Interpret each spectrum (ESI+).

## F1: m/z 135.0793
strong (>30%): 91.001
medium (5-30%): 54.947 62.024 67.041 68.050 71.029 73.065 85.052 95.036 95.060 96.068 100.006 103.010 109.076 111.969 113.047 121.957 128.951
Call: Fragments with one fitting formula: 95.060 C5H7N2+, 73.065 C4H9O+, 68.050 C4H6N+. Formula: undetermined. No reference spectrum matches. Retention time: 8.3 min.

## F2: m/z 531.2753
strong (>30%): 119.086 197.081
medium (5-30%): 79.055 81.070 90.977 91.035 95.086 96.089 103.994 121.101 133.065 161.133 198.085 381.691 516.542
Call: Fragments with one fitting formula: 161.133 C12H17+, 121.101 C9H13+, 119.086 C9H11+, 95.086 C7H11+, 81.070 C6H9+, 79.055 C6H7+. Candidate ion formulas, none certain: C21H43N2O13+ (score 0.12, explains 70%). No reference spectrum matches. Retention time: 6.7 min.

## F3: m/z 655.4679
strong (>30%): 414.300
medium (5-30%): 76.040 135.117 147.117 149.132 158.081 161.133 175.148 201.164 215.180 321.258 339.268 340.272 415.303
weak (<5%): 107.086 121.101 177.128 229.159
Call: Assigned ions: 414.300 C26H40NO3+, 339.268 C24H35O+, 161.133 C12H17+, 76.040 C2H6NO2+. Likely formula C39H59NO6 ([M+NH4]+, ion C39H63N2O6+). (p = 0.79). Retention time: 6.8 min.
Candidates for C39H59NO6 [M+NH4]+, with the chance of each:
- 0.10 CC(C)Cc1ccc(C(C)C(=O)OC2CCC3(C)C(C2)CC(O)C2C3CCC3(C)C(C(C)CCC(=O)NCC(=O)O)CCC23)cc1 (in silico)
- 0.04 CC(C)Cc1ccc(C(C)C(=O)OC2CC3CC(O)CCC3(C)C3CCC4(C)C(C(C)CCC(=O)NCC(=O)O)CCC4C23)cc1 (in silico)
- 0.86 none of these

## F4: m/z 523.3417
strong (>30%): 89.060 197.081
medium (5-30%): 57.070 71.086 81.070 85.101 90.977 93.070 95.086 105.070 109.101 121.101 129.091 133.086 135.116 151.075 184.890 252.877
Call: Fragments with one fitting formula: 133.086 C6H13O3+, 105.070 C8H9+, 95.086 C7H11+, 93.070 C7H9+, 89.060 C4H9O2+, 81.070 C6H9+, 71.086 C5H11+, 57.070 C4H9+. Often a marker: 133.086 (polyethylene glycol unit), 89.060 (polyethylene glycol unit); isomers are possible. Formula: undetermined. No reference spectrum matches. Retention time: 7.3 min.

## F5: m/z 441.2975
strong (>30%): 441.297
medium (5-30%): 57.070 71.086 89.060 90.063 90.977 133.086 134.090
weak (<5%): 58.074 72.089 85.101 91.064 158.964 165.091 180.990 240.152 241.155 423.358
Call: [M+Na]+ of C26H42O4; a weak lead is 11'-Carboxy-alpha-chromanol, Cc1c(C)c2c(c(C)c1O)CCC(C)(CCCC(C)CCCC(C)CCC(=O)O)O2 or something close to it. (p = 0.50). Retention time: 6.2 min.
Candidates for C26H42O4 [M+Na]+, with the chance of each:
- 0.38 11'-Carboxy-alpha-chromanol, Cc1c(C)c2c(c(C)c1O)CCC(C)(CCCC(C)CCCC(C)CCC(=O)O)O2
- 0.05 CCCCCCCCCCCCOC(=O)C1(C)CCc2c(C)c(O)c(C)c(C)c2O1
- 0.57 none of these

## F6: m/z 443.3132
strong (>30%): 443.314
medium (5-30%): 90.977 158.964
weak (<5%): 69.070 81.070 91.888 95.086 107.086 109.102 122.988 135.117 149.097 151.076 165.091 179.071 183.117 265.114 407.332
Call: Best ion formula, uncertain: C26H44NaO4+. A better scan would help confirm this. Retention time: 6.5 min.

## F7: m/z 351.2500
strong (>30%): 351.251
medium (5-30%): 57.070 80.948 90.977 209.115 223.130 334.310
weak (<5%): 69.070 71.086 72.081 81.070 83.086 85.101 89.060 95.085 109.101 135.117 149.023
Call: Fragments with one fitting formula: 109.101 C8H13+, 95.085 C7H11+, 85.101 C6H13+, 83.086 C6H11+, 81.070 C6H9+, 72.081 C4H10N+, 71.086 C5H11+, 57.070 C4H9+. Formula: undetermined. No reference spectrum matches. Retention time: 5.9 min.

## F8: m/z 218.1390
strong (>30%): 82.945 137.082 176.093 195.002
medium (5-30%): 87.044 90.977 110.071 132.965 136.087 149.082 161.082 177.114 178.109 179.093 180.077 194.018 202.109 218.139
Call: Neutral losses: C3H6 to 176.093. Best ion formula, uncertain: C10H20NO4+. The call may need more than this one scan. Retention time: 8.2 min.

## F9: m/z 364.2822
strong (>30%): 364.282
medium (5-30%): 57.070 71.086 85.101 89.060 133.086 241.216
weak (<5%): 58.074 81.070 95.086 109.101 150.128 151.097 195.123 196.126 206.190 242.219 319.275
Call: Tentatively the lipid Cer 20:1;O2 (C20H39NO3, [M+Na]+). Another ion of the same compound would help confirm this. (p = 0.61). Retention time: 5.8 min.

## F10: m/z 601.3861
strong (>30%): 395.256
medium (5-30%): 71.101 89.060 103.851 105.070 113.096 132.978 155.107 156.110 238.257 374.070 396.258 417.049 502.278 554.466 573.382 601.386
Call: Likely formula C37H54O5 ([M+Na]+, ion C37H54NaO5+). Another ion of the same compound would help confirm this. (p = 0.78). Retention time: 7.1 min.

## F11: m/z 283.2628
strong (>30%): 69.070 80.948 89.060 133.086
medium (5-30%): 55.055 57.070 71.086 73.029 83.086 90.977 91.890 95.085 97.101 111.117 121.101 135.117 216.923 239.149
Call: Peaks explained: 97.101 C7H13+, 69.070 C5H9+, 57.070 C4H9+. Ion formula C18H35O2+; adduct and structure open. (p = 0.99). Retention time: 7.2 min.

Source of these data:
Species: Homo sapiens
Mass spectrometer: Q Exactive
Study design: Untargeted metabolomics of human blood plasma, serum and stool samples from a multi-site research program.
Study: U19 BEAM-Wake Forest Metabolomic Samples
